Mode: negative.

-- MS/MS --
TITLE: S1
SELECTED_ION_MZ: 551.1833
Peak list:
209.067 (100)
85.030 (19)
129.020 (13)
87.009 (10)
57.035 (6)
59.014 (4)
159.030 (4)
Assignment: Small ions: 129.020 C5H5O4-, 87.009 C3H3O3-, 85.030 C4H5O2-, 57.035 C3H5O-. Ranked ion formulas (unconfirmed): C32H27N2O7-, score 0.14. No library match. CE 27.5.

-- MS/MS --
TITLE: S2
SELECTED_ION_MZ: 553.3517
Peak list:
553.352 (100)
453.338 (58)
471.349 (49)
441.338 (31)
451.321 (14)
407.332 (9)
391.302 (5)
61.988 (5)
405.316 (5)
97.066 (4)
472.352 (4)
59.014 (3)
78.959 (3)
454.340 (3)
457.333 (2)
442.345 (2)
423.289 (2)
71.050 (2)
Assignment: Small ions: 97.066 C6H9O-, 59.014 C2H3O2-. Formula: undetermined. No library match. CE 27.5.

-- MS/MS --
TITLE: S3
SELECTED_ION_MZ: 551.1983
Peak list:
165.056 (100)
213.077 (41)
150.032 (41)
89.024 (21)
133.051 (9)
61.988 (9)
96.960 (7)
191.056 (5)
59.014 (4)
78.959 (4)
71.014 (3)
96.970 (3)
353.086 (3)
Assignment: Best ion formula, uncertain: C23H35O15-. CE 27.5.
Peak assignments: 59.014: C2H3O2- | 89.024: C3H5O3- | 133.051: C5H9O4- | 150.032: C8H6O3-• | 165.056: C9H9O3- | 191.056: C7H11O6- | 213.077: C10H13O5-

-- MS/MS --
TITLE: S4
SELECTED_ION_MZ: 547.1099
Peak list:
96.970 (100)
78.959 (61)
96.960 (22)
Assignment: Reads as inorganic or metal-containing ion. CE 27.5.

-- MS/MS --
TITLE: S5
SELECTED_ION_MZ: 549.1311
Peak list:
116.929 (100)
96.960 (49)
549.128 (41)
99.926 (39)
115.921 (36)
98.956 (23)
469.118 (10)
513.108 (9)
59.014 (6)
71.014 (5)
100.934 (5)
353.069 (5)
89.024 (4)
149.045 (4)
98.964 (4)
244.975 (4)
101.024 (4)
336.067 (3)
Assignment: Small ions: 71.014 C3H3O2-, 59.014 C2H3O2-. Formula: undetermined. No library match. CE 27.5.

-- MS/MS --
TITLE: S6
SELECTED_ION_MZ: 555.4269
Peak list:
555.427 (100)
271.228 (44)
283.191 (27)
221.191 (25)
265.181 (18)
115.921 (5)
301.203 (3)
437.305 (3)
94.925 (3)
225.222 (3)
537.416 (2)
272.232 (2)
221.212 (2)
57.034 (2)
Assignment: Best ion formula, uncertain: C32H59O7-. CE 27.5.
Peak assignments: 221.191: C15H25O- | 225.222: C15H29O- | 265.181: C16H25O3- | 271.228: C16H31O3- | 283.191: C16H27O4- | 301.203: C16H29O5- | 537.416: C32H57O6- (H2O lost) | 555.427: C32H59O7- (precursor)

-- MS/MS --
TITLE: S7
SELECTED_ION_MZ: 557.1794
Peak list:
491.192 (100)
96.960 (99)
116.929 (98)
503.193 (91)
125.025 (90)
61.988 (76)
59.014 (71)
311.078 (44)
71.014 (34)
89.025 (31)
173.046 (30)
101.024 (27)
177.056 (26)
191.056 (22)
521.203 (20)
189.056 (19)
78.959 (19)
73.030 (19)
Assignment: Best ion formula, uncertain: C26H34ClO11-. CE 27.5.
Peak assignments: 59.014: C2H3O2- | 71.014: C3H3O2- | 73.030: C3H5O2- | 78.959: CClO2- | 89.025: C3H5O3- | 101.024: C4H5O3- | 125.025: C6H5O3- | 173.046: C7H9O5- | 177.056: C10H9O3- | 189.056: C11H9O3- | 191.056: C7H11O6- | 311.078: C14H15O8- | 491.192: C25H31O10- (CH3ClO lost) | 503.193: C26H31O10- (H3ClO lost) | 521.203: C26H33O11- (HCl lost)

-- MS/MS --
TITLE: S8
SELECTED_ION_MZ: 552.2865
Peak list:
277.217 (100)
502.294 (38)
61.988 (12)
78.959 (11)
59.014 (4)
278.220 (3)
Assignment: Best ion formula, uncertain: C26H48ClNO7P-. Class: Glycerophospholipids. CE 27.5.
Peak assignments: 277.217: C18H29O2-

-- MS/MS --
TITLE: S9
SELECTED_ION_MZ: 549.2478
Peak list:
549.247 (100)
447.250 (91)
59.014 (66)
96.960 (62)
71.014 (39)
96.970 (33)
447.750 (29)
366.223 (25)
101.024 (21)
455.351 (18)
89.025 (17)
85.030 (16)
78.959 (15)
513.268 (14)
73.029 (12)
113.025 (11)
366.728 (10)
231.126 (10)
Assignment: Small ions: 113.025 C5H5O3-, 101.024 C4H5O3-, 89.025 C3H5O3-, 85.030 C4H5O2-, 73.029 C3H5O2-, 71.014 C3H3O2-, 59.014 C2H3O2-. Formula: undetermined. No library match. CE 27.5.

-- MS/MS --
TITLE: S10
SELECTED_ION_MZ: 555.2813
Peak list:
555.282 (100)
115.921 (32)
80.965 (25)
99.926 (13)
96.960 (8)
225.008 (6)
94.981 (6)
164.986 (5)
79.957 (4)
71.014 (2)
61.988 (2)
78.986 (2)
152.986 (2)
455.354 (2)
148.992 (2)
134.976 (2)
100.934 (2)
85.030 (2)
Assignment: Small ions: 85.030 C4H5O2-, 71.014 C3H3O2-. Formula: undetermined. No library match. CE 27.5.

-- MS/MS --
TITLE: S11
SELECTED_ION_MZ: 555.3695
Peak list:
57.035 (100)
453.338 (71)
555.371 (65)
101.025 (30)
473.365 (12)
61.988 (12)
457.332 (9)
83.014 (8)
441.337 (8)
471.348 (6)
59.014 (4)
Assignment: Best ion formula, uncertain: C34H51O6-. CE 27.5.
Peak assignments: 57.035: C3H5O- | 83.014: C4H3O2- | 101.025: C4H5O3- | 453.338: C30H45O3- (C4H6O3 lost) | 457.332: C29H45O4- (C5H6O2 lost) | 471.348: C30H47O4- (C4H4O2 lost) | 473.365: C30H49O4- (C4H2O2 lost) | 555.371: C34H51O6- (precursor)

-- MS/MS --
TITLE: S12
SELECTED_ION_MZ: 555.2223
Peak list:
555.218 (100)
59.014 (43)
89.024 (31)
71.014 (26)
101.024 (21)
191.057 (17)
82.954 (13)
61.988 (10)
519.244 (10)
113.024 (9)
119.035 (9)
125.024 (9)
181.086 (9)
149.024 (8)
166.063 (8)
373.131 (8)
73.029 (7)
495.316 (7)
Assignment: Small ions: 149.024 C8H5O3-, 125.024 C6H5O3-, 119.035 C4H7O4-, 113.024 C5H5O3-, 101.024 C4H5O3-, 89.024 C3H5O3-, 73.029 C3H5O2-, 71.014 C3H3O2-, 59.014 C2H3O2-. Formula: undetermined. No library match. CE 27.5.

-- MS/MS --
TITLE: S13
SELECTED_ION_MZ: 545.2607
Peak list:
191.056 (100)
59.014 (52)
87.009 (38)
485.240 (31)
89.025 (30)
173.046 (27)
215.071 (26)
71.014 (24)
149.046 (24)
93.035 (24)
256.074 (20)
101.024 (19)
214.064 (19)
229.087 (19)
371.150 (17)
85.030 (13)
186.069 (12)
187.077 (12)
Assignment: Best ion formula, uncertain: C26H41O12-. CE 27.5.
Peak assignments: 59.014: C2H3O2- | 71.014: C3H3O2- | 85.030: C4H5O2- | 87.009: C3H3O3- | 89.025: C3H5O3- | 93.035: C6H5O- | 101.024: C4H5O3- | 149.046: C5H9O5- | 173.046: C7H9O5- | 186.069: C12H10O2-• | 187.077: C12H11O2- | 191.056: C7H11O6- | 214.064: C13H10O3-• | 215.071: C13H11O3- | 229.087: C14H13O3- | 256.074: C15H12O4-• | 485.240: C24H37O10- (C2H4O2 lost)

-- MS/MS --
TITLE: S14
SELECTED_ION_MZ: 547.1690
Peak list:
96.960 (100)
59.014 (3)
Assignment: Best ion formula, uncertain: C20H35O15S-. CE 27.5.
Peak assignments: 96.960: HO4S-

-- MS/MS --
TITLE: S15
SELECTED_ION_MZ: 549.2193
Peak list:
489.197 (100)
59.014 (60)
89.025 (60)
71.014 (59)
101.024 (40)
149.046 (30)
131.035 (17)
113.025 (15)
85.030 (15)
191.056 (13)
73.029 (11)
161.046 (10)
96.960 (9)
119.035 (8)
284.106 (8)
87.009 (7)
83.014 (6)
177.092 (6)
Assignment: C24H37O14-; most likely C22H34O12 as [M+CH3COO]-. No structure assigned. CE 27.5.
Peak assignments: 59.014: C2H3O2- | 71.014: C3H3O2- | 73.029: C3H5O2- | 83.014: C4H3O2- | 85.030: C4H5O2- | 87.009: C3H3O3- | 89.025: C3H5O3- | 101.024: C4H5O3- | 113.025: C5H5O3- | 119.035: C4H7O4- | 131.035: C5H7O4- | 149.046: C5H9O5- | 161.046: C6H9O5- | 177.092: C11H13O2- | 191.056: C7H11O6-

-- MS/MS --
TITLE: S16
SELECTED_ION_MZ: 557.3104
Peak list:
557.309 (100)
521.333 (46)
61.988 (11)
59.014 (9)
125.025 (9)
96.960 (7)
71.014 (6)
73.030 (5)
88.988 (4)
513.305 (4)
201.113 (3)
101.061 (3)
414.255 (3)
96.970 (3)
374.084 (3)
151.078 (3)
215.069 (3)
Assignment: Small ions: 125.025 C6H5O3-, 101.061 C5H9O2-, 73.030 C3H5O2-, 71.014 C3H3O2-, 59.014 C2H3O2-. Formula: undetermined. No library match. CE 27.5.

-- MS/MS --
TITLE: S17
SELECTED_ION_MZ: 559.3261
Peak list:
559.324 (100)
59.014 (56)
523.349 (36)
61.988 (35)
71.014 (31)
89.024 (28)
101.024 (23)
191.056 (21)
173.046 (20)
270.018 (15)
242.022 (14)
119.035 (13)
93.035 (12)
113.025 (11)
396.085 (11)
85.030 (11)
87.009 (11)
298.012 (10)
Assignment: Small ions: 173.046 C7H9O5-, 119.035 C4H7O4-, 113.025 C5H5O3-, 101.024 C4H5O3-, 93.035 C6H5O-, 89.024 C3H5O3-, 87.009 C3H3O3-, 85.030 C4H5O2-, 71.014 C3H3O2-, 59.014 C2H3O2-. Formula: undetermined. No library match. CE 27.5.

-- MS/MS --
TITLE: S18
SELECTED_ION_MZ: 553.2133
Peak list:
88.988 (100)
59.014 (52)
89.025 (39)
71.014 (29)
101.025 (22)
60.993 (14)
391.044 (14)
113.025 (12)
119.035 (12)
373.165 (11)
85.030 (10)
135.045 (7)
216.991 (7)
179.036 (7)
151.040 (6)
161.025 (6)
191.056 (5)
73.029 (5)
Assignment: Small ions: 119.035 C4H7O4-, 113.025 C5H5O3-, 101.025 C4H5O3-, 89.025 C3H5O3-, 85.030 C4H5O2-, 73.029 C3H5O2-, 71.014 C3H3O2-, 59.014 C2H3O2-. Formula: undetermined. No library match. CE 27.5.

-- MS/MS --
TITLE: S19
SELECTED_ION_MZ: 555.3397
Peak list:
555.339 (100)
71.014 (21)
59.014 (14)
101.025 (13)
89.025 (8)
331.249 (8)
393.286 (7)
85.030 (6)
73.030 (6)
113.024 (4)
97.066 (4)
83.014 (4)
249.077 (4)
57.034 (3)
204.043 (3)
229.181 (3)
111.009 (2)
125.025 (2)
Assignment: Ranked ion formulas (unconfirmed): C26H51O12-, score 0.77; C27H47N4O8-, score 0.23. Under C26H51O12-: fragment formulas: 393.286 C20H41O7-, 331.249 C18H35O5-, 249.077 C13H13O5-, 229.181 C13H25O3-, 125.025 C6H5O3-, 113.024 C5H5O3-, 111.009 C5H3O3-, 101.025 C4H5O3-, 97.066 C6H9O-, 89.025 C3H5O3-, 85.030 C4H5O2-, 83.014 C4H3O2-, 73.030 C3H5O2-, 71.014 C3H3O2-, 59.014 C2H3O2-, 57.034 C3H5O-. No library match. CE 27.5.

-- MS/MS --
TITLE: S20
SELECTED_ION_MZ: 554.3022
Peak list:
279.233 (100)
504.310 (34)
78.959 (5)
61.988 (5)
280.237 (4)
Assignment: Likely the lipid LPC 18:2 (C26H50NO7P, [M+Cl]-). CE 27.5.
Peak assignments: 279.233: C18H31O2-

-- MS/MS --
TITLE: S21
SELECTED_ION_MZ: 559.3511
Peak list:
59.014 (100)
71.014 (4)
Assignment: Small ions: 59.014 C2H3O2-. Ranked ion formulas (unconfirmed): C28H52N2O7P-, score 0.30. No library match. CE 27.5.

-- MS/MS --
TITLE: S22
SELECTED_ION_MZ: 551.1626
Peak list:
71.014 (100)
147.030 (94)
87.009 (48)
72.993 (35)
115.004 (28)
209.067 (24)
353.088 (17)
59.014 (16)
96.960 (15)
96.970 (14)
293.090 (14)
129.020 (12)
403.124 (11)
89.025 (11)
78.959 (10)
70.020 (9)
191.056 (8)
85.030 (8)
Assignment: Best ion formula, uncertain: C22H31O16-. CE 27.5.
Peak assignments: 59.014: C2H3O2- | 71.014: C3H3O2- | 72.993: C2HO3- | 85.030: C4H5O2- | 87.009: C3H3O3- | 89.025: C3H5O3- | 115.004: C4H3O4- | 129.020: C5H5O4- | 147.030: C5H7O5- | 191.056: C7H11O6- | 209.067: C7H13O7- | 353.088: C16H17O9- (C6H14O7 lost)

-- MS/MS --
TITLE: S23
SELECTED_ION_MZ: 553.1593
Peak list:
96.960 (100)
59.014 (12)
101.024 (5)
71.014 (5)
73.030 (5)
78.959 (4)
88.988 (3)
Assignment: Small ions: 101.024 C4H5O3-, 59.014 C2H3O2-. Formula: undetermined. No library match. CE 27.5.

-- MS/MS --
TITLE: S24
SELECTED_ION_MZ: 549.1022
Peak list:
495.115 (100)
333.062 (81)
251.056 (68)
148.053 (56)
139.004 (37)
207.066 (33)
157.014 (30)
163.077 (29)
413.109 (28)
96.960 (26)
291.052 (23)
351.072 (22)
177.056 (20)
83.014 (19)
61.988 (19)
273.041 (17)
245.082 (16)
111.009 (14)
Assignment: Small ions: 157.014 C6H5O5-, 111.009 C5H3O3-, 83.014 C4H3O2-. Formula: undetermined. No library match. CE 27.5.

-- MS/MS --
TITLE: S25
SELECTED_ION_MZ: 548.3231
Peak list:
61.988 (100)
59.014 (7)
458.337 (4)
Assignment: Best ion formula, uncertain: C30H46NO8-. CE 27.5.
Peak assignments: 59.014: C2H3O2-

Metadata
Organism listed for the study: Ilex latifolia
Instrument: Q Exactive
Project: Reference metabolome of Ilex latifolia, several tissues, redundant spectra removed
